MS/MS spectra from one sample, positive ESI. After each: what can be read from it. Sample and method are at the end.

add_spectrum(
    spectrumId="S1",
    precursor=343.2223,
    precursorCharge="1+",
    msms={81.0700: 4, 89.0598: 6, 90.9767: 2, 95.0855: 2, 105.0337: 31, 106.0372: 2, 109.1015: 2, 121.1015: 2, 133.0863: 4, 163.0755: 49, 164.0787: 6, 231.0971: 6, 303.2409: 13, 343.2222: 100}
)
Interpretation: Fragments with one fitting formula: 133.0863 C6H13O3+, 89.0598 C4H9O2+, 81.0700 C6H9+. Ranked ion formulas (unconfirmed): C17H31N2O5+ (score 0.08, explains 71%). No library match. RT = 337 s

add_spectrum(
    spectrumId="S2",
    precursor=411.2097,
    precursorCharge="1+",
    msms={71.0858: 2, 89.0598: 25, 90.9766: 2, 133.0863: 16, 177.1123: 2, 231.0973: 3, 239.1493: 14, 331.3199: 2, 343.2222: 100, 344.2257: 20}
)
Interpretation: Fragments with one fitting formula: 133.0863 C6H13O3+, 89.0598 C4H9O2+. Commonly read as 133.0863 (polyethylene glycol unit), 89.0598 (polyethylene glycol unit), though other structures fit. No formula scored well. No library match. RT = 337 s

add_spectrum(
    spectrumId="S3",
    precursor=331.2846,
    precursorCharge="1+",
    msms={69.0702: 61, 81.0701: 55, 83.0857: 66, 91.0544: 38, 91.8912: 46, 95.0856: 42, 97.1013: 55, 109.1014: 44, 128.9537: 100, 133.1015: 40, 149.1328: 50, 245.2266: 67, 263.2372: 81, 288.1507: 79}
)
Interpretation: Tentative composition C19H39O4+. (p = 0.55). RT = 338 s.
Peak formulas, by exact mass: 69.0702: C5H9+; 81.0701: C6H9+; 83.0857: C6H11+; 91.0544: C7H7+; 95.0856: C7H11+; 97.1013: C7H13+; 109.1014: C8H13+; 133.1015: C10H13+ (C9H26O4 lost); 149.1328: C11H17+ (C8H22O4 lost); 245.2266: C18H29+ (CH10O4 lost); 263.2372: C18H31O+ (CH8O3 lost)
Possible structures for C19H38O4 [M+H]+ (probability): 8-hydroxy-14-methoxy-2,2,14-trimethylpentadecanoic acid, COC(C)(C)CCCCCC(O)CCCCCC(C)(C)C(=O)O (5%); methyl 10,18-dihydroxyoctadecanoate, COC(=O)CCCCCCCCC(O)CCCCCCCCO (4%); methyl 9,18-dihydroxyoctadecanoate, COC(=O)CCCCCCCC(O)CCCCCCCCCO (3%); something else (88%)

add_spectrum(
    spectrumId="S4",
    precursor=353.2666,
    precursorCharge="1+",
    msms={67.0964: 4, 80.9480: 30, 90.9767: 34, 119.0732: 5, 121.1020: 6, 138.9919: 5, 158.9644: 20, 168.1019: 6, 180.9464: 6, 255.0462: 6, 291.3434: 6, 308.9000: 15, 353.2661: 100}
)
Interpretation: The ion is C19H38NaO4+. Another ion of the same compound would help confirm this. Some main peaks are unassigned, so the spectrum may be mixed. RT = 338 s

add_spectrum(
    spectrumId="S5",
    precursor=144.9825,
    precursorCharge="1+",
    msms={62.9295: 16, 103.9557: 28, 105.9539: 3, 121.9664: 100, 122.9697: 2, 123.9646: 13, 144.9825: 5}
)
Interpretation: Reads as inorganic or metal-containing ion. (p = 0.80). RT = 339 s

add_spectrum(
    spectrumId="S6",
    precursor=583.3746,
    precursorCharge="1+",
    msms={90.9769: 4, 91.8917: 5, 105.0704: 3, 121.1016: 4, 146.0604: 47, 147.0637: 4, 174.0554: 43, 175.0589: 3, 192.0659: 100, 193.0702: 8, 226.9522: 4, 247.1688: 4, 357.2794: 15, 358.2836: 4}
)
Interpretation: C34H51N2O6+; most likely C34H47NO6 as [M+NH4]+. No structure assigned. Class: Steroids and steroid derivatives. (p = 0.80). RT = 339 s.
Peak formulas, by exact mass: 146.0604: C9H8NO+; 174.0554: C10H8NO2+; 192.0659: C10H10NO3+; 357.2794: C24H37O2+
Possible structures for C34H47NO6 [M+NH4]+ (probability): CC(CCC(=O)O)C1CCC2C3C(O)CC4CC(OC(=O)CC5C(=O)Nc6ccccc65)CCC4(C)C3CCC12C (in silico) (13%); CC(CCC(=O)O)C1CCC2C3CC(O)C4CC(OC(=O)CC5C(=O)Nc6ccccc65)CCC4(C)C3CCC12C (in silico) (7%); something else (80%)

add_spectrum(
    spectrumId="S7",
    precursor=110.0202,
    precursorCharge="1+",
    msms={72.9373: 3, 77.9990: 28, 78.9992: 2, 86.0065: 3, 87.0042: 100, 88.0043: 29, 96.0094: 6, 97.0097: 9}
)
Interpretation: Reads as magnesium adduct ion (MgC2H4N3O+). A better scan would help confirm this. (p = 0.89). RT = 339 s

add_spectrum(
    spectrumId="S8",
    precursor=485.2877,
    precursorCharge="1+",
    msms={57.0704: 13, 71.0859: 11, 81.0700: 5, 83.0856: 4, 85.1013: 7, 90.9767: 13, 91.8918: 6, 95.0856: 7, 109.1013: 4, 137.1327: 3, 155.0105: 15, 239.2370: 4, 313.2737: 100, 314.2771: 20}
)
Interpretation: A weak lead: LPG 16:0, C22H45O9P, [M+H]+. (p = 0.63). RT = 341 s.
Peak formulas, by exact mass: 57.0704: C4H9+; 71.0859: C5H11+; 81.0700: C6H9+; 85.1013: C6H13+; 95.0856: C7H11+; 109.1013: C8H13+; 155.0105: C3H8O5P+; 313.2737: C19H37O3+ (C3H9O6P lost)

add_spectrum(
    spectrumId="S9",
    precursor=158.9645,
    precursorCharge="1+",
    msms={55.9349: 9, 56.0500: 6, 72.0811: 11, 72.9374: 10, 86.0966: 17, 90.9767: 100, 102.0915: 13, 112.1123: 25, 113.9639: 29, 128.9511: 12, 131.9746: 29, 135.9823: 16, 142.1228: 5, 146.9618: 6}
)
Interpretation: Reads as inorganic or metal-containing ion. (p = 0.80). RT = 345 s

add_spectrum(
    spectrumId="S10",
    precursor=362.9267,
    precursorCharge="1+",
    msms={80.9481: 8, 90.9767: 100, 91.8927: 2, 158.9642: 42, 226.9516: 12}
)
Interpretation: Reads as inorganic or metal-containing ion. (p = 0.80). RT = 346 s

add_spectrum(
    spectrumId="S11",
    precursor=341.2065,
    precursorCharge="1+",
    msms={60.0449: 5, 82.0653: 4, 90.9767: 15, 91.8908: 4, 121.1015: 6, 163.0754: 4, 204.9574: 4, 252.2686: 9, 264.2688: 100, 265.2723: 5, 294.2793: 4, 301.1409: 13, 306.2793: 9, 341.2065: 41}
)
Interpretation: Fragments with one fitting formula: 121.1015 C9H13+, 60.0449 C2H6NO+. No formula scored well. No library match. RT = 347 s

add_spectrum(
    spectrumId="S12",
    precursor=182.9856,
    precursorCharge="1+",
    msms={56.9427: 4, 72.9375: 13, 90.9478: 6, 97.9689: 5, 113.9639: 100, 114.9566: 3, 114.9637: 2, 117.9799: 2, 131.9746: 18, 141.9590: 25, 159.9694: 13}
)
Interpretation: Reads as inorganic or metal-containing ion. (p = 0.80). RT = 348 s

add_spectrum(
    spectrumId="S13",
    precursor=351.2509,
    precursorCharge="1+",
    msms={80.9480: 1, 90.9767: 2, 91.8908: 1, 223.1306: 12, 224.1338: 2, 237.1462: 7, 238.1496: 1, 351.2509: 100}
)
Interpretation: C19H36NaO4+; most likely C19H36O4 as [M+Na]+. No structure assigned. (p = 0.86). RT = 348 s.
Peak formulas, by exact mass: 223.1306: C11H20NaO3+ (C8H16O lost); 237.1462: C12H22NaO3+ (C7H14O lost); 351.2509: precursor

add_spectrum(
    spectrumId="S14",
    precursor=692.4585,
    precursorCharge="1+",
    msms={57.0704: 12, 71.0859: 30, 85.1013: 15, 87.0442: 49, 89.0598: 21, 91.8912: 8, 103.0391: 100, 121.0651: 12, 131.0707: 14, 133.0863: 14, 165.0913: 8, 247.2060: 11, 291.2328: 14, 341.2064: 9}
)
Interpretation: Tentatively CCCCCCCCCc1ccc(OCCOCCOCCOCCOCCOCCOCCOCCOCCOCC(=O)O)cc1 or a related isomer (C35H62O12, [M+NH4]+). (p = 0.53). RT = 349 s.
Peak formulas, by exact mass: 57.0704: C4H9+; 71.0859: C5H11+; 85.1013: C6H13+; 87.0442: C4H7O2+; 89.0598: C4H9O2+; 103.0391: C4H7O3+; 121.0651: C8H9O+; 131.0707: C6H11O3+; 133.0863: C6H13O3+; 165.0913: C10H13O2+; 247.2060: C17H27O+; 291.2328: C19H31O2+
Possible structures for C35H62O12 [M+NH4]+ (probability): CCCCCCCCCc1ccc(OCCOCCOCCOCCOCCOCCOCCOCCOCCOCC(=O)O)cc1 (42%); CCC(C)CCC(CC)c1ccc(OCCOCCOCCOCCOCCOCCOCCOCCOCCOCC(=O)O)cc1 (6%); something else (52%)

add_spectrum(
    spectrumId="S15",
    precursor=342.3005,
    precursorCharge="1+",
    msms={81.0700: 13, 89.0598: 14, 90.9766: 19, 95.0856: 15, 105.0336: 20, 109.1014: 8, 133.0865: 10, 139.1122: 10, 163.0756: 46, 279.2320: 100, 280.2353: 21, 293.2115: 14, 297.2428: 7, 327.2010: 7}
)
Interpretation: Tentative composition C20H40NO3+. (p = 0.87). RT = 350 s.
Peak formulas, by exact mass: 81.0700: C6H9+; 95.0856: C7H11+; 105.0336: C7H5O+; 109.1014: C8H13+; 139.1122: C9H15O+; 279.2320: C18H31O2+ (C2H9NO lost); 297.2428: C18H33O3+ (C2H7N lost)

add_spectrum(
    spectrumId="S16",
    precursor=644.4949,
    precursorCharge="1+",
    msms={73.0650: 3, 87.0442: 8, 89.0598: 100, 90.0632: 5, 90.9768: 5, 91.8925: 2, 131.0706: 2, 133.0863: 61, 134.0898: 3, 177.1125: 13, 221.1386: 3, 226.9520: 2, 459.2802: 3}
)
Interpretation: C32H70NO11+; most likely C32H66O11 as [M+NH4]+. No structure assigned. Class: Organooxygen compounds. (p = 0.88). RT = 351 s.
Peak formulas, by exact mass: 87.0442: C4H7O2+; 89.0598: C4H9O2+; 133.0863: C6H13O3+; 177.1125: C8H17O4+
Possible structures for C32H66O11 [M+NH4]+ (probability): CCCCCCCCCCCCOCCOCCOCCOCCOCCOCCOCCOCCOCCOCCO (37%); CC(C)CC(C)CC(CC(C)C)OCCOCCOCCOCCOCCOCCOCCOCCOCCOCCO (6%); CCCCCCCCCCC(C)OCCOCCOCCOCCOCCOCCOCCOCCOCCOCCO (in silico) (4%); something else (53%)

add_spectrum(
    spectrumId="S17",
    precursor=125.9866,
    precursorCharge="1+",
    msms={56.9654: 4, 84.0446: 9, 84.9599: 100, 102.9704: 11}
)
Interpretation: Reads as calcium adduct ion (CaC3H4NO2+). (p = 0.65). RT = 352 s

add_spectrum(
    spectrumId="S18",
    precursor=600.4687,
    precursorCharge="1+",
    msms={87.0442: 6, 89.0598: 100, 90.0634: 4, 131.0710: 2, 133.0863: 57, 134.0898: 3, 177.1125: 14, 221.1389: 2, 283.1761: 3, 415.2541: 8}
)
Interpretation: Likely Polidocanol, CCCCCCCCCCCCOCCOCCOCCOCCOCCOCCOCCOCCOCCO or a close isomer (C30H62O10, [M+NH4]+). Class: Organooxygen compounds. (p = 0.85). RT = 353 s.
Peak formulas, by exact mass: 87.0442: C4H7O2+; 89.0598: C4H9O2+; 133.0863: C6H13O3+; 177.1125: C8H17O4+; 415.2541: C18H39O10+ (C12H27N lost)
Possible structures for C30H62O10 [M+NH4]+ (probability): Polidocanol, CCCCCCCCCCCCOCCOCCOCCOCCOCCOCCOCCOCCOCCO (85%); something else (15%)

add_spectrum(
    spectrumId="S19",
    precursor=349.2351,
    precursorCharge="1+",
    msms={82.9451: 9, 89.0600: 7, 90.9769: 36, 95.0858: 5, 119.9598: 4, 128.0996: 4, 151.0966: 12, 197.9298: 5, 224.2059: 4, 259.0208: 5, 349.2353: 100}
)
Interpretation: The ion is C19H34NaO4+. Another ion of the same compound would help confirm this. RT = 354 s

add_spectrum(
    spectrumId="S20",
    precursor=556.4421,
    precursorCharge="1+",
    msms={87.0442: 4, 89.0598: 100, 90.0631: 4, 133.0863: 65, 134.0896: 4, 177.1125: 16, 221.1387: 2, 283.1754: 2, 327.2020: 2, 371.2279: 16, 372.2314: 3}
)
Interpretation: Likely Octaethylene glycol monododecyl ether, CCCCCCCCCCCCOCCOCCOCCOCCOCCOCCOCCOCCO or a close isomer (C28H58O9, [M+NH4]+). Class: Organooxygen compounds. (p = 0.74). RT = 354 s.
Peak formulas, by exact mass: 87.0442: C4H7O2+; 89.0598: C4H9O2+; 133.0863: C6H13O3+; 177.1125: C8H17O4+; 371.2279: C16H35O9+ (C12H27N lost)
Possible structures for C28H58O9 [M+NH4]+ (probability): Octaethylene glycol monododecyl ether, CCCCCCCCCCCCOCCOCCOCCOCCOCCOCCOCCOCCO (74%); something else (26%)

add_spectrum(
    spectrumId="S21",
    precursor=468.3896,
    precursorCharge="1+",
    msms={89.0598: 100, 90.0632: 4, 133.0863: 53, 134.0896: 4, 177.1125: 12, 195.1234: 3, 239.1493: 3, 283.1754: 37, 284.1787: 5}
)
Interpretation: C24H54NO7+; most likely C24H50O7 as [M+NH4]+. No structure assigned. Class: Organooxygen compounds. (p = 0.90). RT = 355 s.
Peak formulas, by exact mass: 283.1754: C12H27O7+ (C12H27N lost)
Possible structures for C24H50O7 [M+NH4]+ (probability): Hexaethylene glycol monododecyl ether, CCCCCCCCCCCCOCCOCCOCCOCCOCCOCCO (15%); CCCCCCCCCCC(C)OCCOCCOCCOCCOCCOCCO (in silico) (5%); CCCCCCCC(CCCC)OCCOCCOCCOCCOCCOCCO (4%); something else (76%)

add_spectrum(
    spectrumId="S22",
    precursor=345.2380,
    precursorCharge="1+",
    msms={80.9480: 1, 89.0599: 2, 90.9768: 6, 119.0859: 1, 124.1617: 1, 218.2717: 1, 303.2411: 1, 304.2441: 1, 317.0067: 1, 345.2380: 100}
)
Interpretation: Fragments with one fitting formula: 119.0859 C9H11+, 89.0599 C4H9O2+. Commonly read as 89.0599 (polyethylene glycol unit), though other structures fit. No formula scored well. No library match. RT = 356 s

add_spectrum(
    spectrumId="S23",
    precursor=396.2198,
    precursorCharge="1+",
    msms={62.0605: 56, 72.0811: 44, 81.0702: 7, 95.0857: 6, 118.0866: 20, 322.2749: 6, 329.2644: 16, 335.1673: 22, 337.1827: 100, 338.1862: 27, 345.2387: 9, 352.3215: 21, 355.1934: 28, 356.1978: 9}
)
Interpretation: Fragments with one fitting formula: 118.0866 C5H12NO2+, 95.0857 C7H11+, 81.0702 C6H9+, 72.0811 C4H10N+, 62.0605 C2H8NO+. Ranked ion formulas (unconfirmed): C21H34NO4S+ (score 0.43, explains 60%). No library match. RT = 356 s

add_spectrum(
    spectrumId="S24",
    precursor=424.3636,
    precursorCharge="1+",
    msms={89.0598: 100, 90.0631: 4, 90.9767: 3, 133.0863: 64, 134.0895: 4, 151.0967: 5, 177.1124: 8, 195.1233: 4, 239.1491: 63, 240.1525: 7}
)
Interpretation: Likely Laureth-5, CCCCCCCCCCCCOCCOCCOCCOCCOCCO or a close isomer (C22H46O6, [M+NH4]+). Class: Organooxygen compounds. (p = 0.78). RT = 357 s.
Peak formulas, by exact mass: 151.0967: C6H15O4+; 239.1491: C10H23O6+ (C12H27N lost)
Possible structures for C22H46O6 [M+NH4]+ (probability): Laureth-5, CCCCCCCCCCCCOCCOCCOCCOCCOCCO (49%); CCCCCCCCCCC(C)OCCOCCOCCOCCOCCO (17%); CCCCCCCCCC(CC)OCCOCCOCCOCCOCCO (9%); CCCCCCCC(CCCC)OCCOCCOCCOCCOCCO (4%); something else (21%)

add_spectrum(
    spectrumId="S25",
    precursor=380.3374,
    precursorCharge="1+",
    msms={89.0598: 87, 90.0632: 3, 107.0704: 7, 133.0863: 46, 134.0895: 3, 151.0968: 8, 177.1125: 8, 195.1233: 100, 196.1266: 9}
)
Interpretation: Tentatively 3,6,9,12-Tetraoxatetracosan-1-ol, CCCCCCCCCCCCOCCOCCOCCOCCO or a related isomer (C20H42O5, [M+NH4]+). Class: Organooxygen compounds. (p = 0.69). RT = 359 s.
Peak formulas, by exact mass: 107.0704: C4H11O3+; 151.0968: C6H15O4+; 195.1233: C8H19O5+ (C12H27N lost)
Possible structures for C20H42O5 [M+NH4]+ (probability): 3,6,9,12-Tetraoxatetracosan-1-ol, CCCCCCCCCCCCOCCOCCOCCOCCO (69%); 2-[2-[2-(2-dodecan-2-yloxyethoxy)ethoxy]ethoxy]ethanol, CCCCCCCCCCC(C)OCCOCCOCCOCCO (9%); 2-[2-[2-(2-dodecan-3-yloxyethoxy)ethoxy]ethoxy]ethanol, CCCCCCCCCC(CC)OCCOCCOCCOCCO (6%); something else (16%)

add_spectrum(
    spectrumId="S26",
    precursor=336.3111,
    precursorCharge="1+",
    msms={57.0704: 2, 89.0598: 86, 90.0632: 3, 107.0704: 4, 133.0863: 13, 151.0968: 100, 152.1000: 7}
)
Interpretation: Likely Triethylene Glycol Monododecyl Ether, CCCCCCCCCCCCOCCOCCOCCO or a close isomer (C18H38O4, [M+NH4]+). Class: Organooxygen compounds. (p = 0.78). RT = 359 s.
Peak formulas, by exact mass: 151.0968: C6H15O4+ (C12H27N lost)
Possible structures for C18H38O4 [M+NH4]+ (probability): Triethylene Glycol Monododecyl Ether, CCCCCCCCCCCCOCCOCCOCCO (78%); 2-[2-(2-dodecan-2-yloxyethoxy)ethoxy]ethanol, CCCCCCCCCCC(C)OCCOCCOCCO (5%); 2-[2-(2-dodecan-3-yloxyethoxy)ethoxy]ethanol, CCCCCCCCCC(CC)OCCOCCOCCO (4%); something else (13%)

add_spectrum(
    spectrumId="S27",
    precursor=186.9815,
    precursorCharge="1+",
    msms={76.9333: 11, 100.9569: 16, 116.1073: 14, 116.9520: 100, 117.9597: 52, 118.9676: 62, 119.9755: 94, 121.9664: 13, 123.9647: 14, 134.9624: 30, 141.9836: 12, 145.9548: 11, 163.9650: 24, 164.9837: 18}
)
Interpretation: Reads as inorganic or metal-containing ion. (p = 0.80). RT = 359 s

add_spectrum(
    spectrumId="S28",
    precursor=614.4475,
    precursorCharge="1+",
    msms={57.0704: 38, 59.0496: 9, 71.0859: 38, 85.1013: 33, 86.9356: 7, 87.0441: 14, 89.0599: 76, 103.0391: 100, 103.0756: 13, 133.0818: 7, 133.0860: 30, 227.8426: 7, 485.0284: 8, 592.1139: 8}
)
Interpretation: Tentatively CCCCCCCCCCCCOCCOCCOCCOCCOCCOCCOCCOCCOCC(=O)O or a related isomer (C30H60O11, [M+NH4]+). Class: Carboxylic acids and derivatives. (p = 0.70). RT = 360 s.
Peak formulas, by exact mass: 57.0704: C4H9+; 59.0496: C3H7O+; 71.0859: C5H11+; 85.1013: C6H13+; 87.0441: C4H7O2+; 89.0599: C4H9O2+; 103.0391: C4H7O3+; 103.0756: C5H11O2+; 133.0860: C6H13O3+
Possible structures for C30H60O11 [M+NH4]+ (probability): CCCCCCCCCCCCOCCOCCOCCOCCOCCOCCOCCOCCOCC(=O)O (70%); something else (30%)

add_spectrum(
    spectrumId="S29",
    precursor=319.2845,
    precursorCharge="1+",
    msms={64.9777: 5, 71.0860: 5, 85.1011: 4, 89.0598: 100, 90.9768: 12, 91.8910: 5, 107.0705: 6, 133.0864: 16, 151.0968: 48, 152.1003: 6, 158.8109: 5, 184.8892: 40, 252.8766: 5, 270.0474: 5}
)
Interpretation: Likely Triethylene Glycol Monododecyl Ether, CCCCCCCCCCCCOCCOCCOCCO or a close isomer (C18H38O4, [M+H]+). Class: Organooxygen compounds. (p = 0.77). RT = 360 s.
Peak formulas, by exact mass: 71.0860: C5H11+; 85.1011: C6H13+; 107.0705: C4H11O3+; 151.0968: C6H15O4+ (C12H24 lost)
Possible structures for C18H38O4 [M+H]+ (probability): Triethylene Glycol Monododecyl Ether, CCCCCCCCCCCCOCCOCCOCCO (77%); something else (23%)

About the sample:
Sample origin: Homo sapiens
MS platform: Q Exactive
Preparation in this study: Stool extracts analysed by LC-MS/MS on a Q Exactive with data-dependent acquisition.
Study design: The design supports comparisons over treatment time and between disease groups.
This injection: time: week 14; material: feces; clinical group: Crohn's disease
Title: Untargeted Metabolomics Samples UCSD
Accession: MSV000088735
